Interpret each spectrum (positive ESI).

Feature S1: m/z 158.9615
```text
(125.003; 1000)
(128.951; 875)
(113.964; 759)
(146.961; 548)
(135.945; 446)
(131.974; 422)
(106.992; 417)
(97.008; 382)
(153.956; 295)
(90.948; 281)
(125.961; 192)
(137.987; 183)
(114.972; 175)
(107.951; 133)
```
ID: Reads as inorganic or metal-containing ion. (p = 0.80). RT 2.2 min.

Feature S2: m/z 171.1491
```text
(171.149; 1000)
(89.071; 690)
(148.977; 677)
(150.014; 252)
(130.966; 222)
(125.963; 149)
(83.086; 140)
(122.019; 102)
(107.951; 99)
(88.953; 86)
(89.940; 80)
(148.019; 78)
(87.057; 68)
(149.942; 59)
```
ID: Composition C9H19N2O+; not identified further. A better scan would help confirm this. RT 2.2 min.

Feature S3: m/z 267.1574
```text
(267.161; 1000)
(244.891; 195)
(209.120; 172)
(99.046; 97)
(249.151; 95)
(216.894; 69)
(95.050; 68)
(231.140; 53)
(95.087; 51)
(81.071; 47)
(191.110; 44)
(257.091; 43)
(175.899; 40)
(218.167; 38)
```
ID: Composition C15H23O4+; not identified further. A better scan would help confirm this. RT 2.2 min.

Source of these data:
Listed for the study as a whole: Homo sapiens, environmental samples
Acquired on: Orbitrap (Q-Exactive)
Study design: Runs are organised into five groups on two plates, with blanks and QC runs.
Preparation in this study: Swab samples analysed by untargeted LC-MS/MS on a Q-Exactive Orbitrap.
Sample: material: swab
